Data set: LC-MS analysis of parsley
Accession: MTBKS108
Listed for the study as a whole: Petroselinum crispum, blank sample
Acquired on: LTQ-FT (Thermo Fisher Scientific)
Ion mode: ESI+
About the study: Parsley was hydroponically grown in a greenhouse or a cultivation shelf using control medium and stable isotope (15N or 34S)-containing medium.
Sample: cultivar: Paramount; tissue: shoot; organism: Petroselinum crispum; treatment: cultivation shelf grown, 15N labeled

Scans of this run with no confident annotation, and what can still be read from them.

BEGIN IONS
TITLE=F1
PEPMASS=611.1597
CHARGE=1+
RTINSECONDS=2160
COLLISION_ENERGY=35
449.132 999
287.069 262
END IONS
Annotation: Ion formula probably C27H31O16+. This scan alone may not settle the call.

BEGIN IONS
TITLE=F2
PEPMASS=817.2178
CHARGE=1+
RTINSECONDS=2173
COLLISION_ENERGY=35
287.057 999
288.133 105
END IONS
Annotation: Ion formula probably C38H41O20+. This scan alone may not settle the call.

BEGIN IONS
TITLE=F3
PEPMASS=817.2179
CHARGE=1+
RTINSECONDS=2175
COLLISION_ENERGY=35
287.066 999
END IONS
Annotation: Ion formula probably C38H41O20+. This scan alone may not settle the call. Some main peaks are unassigned, so the spectrum may be mixed.

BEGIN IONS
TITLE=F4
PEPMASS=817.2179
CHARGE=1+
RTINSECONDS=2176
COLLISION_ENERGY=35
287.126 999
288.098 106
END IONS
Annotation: Ion formula probably C38H41O20+. This scan alone may not settle the call.

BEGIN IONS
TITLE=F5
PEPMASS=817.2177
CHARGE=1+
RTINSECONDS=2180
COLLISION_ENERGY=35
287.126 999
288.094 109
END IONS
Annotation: Ion formula probably C38H41O20+. This scan alone may not settle the call.

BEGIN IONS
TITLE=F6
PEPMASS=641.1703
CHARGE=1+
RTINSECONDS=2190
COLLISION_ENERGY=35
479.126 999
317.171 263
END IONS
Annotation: Ion formula probably C28H33O17+.

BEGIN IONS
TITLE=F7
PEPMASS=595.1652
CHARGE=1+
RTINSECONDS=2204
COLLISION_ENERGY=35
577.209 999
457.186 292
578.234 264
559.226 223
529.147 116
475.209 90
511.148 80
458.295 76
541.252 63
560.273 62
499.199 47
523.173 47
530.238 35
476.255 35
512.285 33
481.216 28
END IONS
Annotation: Ion formula probably C27H31O15+. This scan alone may not settle the call. Some main peaks are unassigned, so the spectrum may be mixed.

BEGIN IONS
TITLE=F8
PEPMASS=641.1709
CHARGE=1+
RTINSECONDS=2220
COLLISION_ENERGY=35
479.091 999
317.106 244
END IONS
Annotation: Ion formula probably C28H33O17+. This scan alone may not settle the call. Some main peaks are unassigned, so the spectrum may be mixed.

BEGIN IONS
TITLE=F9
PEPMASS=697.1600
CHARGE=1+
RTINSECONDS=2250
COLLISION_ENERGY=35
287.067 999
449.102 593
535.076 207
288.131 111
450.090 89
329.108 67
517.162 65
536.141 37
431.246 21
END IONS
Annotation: Ion formula probably C30H33O19+. This scan alone may not settle the call. Some main peaks are unassigned, so the spectrum may be mixed.

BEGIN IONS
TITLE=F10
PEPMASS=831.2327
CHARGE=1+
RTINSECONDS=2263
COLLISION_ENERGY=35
301.069 999 C16H13O6+
302.095 120 C20H14O3+•
286.116 92
END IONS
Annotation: Ion C39H43O20+, likely [M]+ of C39H43O20; structure open. (p = 0.72).
Structure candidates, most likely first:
  Alatanin 2, COc1cc(-c2[o+]c3cc(O)cc(O)c3cc2OC2OC(COC3OC(CO)C(O)C(O)C3O)C(OC(=O)C=Cc3cc(OC)c(O)c(OC)c3)C(O)C2O)ccc1O as [M]+: 0.26
  COc1cc(-c2oc3cc(=O)cc(O)c-3cc2OC2OC(COC3OC(CO)C(O)C(O)C3O)C(OC(=O)C=Cc3cc(OC)c(O)c(OC)c3)C(O)C2O)ccc1O as [M+H]+: 0.04
  COc1cc(O)c2c(=O)c(OC3OC(CO)C(O)C(O)C3O)c(-c3ccc(OC4OC(COC(=O)C=Cc5cc(OC)c(O)c(OC)c5)C(O)C(O)C4O)cc3)oc2c1 as [M+H]+ (in silico): 0.03
  other: 0.67

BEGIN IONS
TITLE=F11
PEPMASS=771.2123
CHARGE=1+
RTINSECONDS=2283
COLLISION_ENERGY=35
271.060 999 C15H11O5+
END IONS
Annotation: Ion formula probably C37H39O18+. This scan alone may not settle the call. (p = 0.70).
Structure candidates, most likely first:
  CC(=O)OCC1OC(Oc2cc(O)c3c(=O)c(-c4ccc(O)cc4)coc3c2)C=CC1OC1OC(COC(C)=O)C(OC(C)=O)C(OC(C)=O)C1OC(C)=O as [M+H]+: 0.11
  Pelargonidin 3-(6''-ferulylglucoside)-5-glucoside, COc1cc(C=CC(=O)OCC2OC(Oc3cc4c(OC5OC(CO)C(O)C(O)C5O)cc(O)cc4[o+]c3-c3ccc(O)cc3)C(O)C(O)C2O)ccc1O as [M]+: 0.03
  COc1cc(C=CC(=O)OCC2OC(Oc3cc(O)cc4[o+]c(-c5ccc(O)cc5)c(OC5OC(CO)C(O)C(O)C5O)cc34)C(O)C(O)C2O)ccc1O as [M]+: 0.03
  other: 0.83

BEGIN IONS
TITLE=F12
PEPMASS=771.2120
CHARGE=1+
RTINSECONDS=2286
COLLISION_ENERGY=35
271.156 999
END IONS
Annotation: Ion formula probably C37H39O18+. This scan alone may not settle the call.

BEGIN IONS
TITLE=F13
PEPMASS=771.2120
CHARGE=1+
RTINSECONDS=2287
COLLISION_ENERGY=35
271.074 999 C19H11O2+
272.040 100
END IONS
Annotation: Ion formula probably C37H39O18+. This scan alone may not settle the call. (p = 0.70).
Structure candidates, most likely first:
  CC(=O)OCC1OC(Oc2cc(O)c3c(=O)c(-c4ccc(O)cc4)coc3c2)C=CC1OC1OC(COC(C)=O)C(OC(C)=O)C(OC(C)=O)C1OC(C)=O as [M+H]+: 0.11
  Pelargonidin 3-(6''-ferulylglucoside)-5-glucoside, COc1cc(C=CC(=O)OCC2OC(Oc3cc4c(OC5OC(CO)C(O)C(O)C5O)cc(O)cc4[o+]c3-c3ccc(O)cc3)C(O)C(O)C2O)ccc1O as [M]+: 0.03
  COc1cc(C=CC(=O)OCC2OC(Oc3cc(O)cc4[o+]c(-c5ccc(O)cc5)c(OC5OC(CO)C(O)C(O)C5O)cc34)C(O)C(O)C2O)ccc1O as [M]+: 0.03
  other: 0.83

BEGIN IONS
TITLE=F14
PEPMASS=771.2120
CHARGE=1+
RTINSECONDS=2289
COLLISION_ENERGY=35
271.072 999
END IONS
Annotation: Ion formula probably C37H39O18+. This scan alone may not settle the call. Some main peaks are unassigned, so the spectrum may be mixed.

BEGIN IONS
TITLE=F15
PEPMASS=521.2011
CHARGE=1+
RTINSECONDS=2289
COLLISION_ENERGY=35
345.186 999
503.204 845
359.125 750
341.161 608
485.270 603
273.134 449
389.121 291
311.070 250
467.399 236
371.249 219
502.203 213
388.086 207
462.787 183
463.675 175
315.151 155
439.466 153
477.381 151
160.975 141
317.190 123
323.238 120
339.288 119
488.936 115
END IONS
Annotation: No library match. Formula: undetermined.

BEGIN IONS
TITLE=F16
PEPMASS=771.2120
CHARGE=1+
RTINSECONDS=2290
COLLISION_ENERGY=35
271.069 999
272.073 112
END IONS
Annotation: Ion formula probably C37H39O18+. This scan alone may not settle the call. Some main peaks are unassigned, so the spectrum may be mixed.

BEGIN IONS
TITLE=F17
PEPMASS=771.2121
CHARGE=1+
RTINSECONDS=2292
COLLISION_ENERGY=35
271.118 999 C13H19O6+
272.076 78
END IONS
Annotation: Ion formula probably C37H39O18+. This scan alone may not settle the call. (p = 0.70).
Structure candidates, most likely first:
  CC(=O)OCC1OC(Oc2cc(O)c3c(=O)c(-c4ccc(O)cc4)coc3c2)C=CC1OC1OC(COC(C)=O)C(OC(C)=O)C(OC(C)=O)C1OC(C)=O as [M+H]+: 0.11
  Pelargonidin 3-(6''-ferulylglucoside)-5-glucoside, COc1cc(C=CC(=O)OCC2OC(Oc3cc4c(OC5OC(CO)C(O)C(O)C5O)cc(O)cc4[o+]c3-c3ccc(O)cc3)C(O)C(O)C2O)ccc1O as [M]+: 0.03
  COc1cc(C=CC(=O)OCC2OC(Oc3cc(O)cc4[o+]c(-c5ccc(O)cc5)c(OC5OC(CO)C(O)C(O)C5O)cc34)C(O)C(O)C2O)ccc1O as [M]+: 0.03
  other: 0.83

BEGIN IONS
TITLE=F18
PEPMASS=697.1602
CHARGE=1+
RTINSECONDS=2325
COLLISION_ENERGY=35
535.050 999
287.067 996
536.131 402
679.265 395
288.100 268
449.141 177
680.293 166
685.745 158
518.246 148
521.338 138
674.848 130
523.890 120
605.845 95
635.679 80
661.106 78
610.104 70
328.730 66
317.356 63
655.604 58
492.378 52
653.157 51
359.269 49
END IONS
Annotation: Ion formula probably C30H33O19+. This scan alone may not settle the call. Some main peaks are unassigned, so the spectrum may be mixed.

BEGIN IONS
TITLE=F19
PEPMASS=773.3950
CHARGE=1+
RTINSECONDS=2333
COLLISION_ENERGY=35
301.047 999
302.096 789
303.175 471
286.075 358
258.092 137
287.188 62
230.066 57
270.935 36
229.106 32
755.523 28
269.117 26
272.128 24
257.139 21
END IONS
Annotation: Ion formula probably C38H61O16+. This scan alone may not settle the call.

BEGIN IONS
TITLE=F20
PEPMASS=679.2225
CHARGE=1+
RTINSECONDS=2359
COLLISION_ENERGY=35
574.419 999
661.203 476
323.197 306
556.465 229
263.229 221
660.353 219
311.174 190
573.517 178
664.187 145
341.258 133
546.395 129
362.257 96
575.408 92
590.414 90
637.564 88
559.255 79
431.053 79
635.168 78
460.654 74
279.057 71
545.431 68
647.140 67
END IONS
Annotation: Ion formula probably C30H40NaO16+. This scan alone may not settle the call. Some main peaks are unassigned, so the spectrum may be mixed.

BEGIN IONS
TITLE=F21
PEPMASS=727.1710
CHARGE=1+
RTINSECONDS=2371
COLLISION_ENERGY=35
317.072 999 C9H17O12+
479.101 677 C18H23O15+
565.164 597
709.340 181
708.501 111
547.202 103
302.201 67
704.613 61
605.389 54
664.896 53
522.483 49
691.476 47
672.877 45
621.893 44
357.104 38
546.423 37
405.344 36
359.109 34
317.685 33
606.811 32
551.397 31
629.100 29
END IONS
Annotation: Ion formula probably C31H35O20+. Class: Flavonoids. (p = 0.57)

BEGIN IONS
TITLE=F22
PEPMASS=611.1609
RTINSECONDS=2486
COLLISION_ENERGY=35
287.071 999 C19H11O3+
449.123 297 C25H21O8+ (loss of C2H10O8)
593.359 63
447.079 58
431.134 41 C22H23O9+ (loss of C5H8O7)
435.013 32
592.263 29
353.147 21
END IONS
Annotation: Ion formula probably C27H31O16+. (p = 0.89)
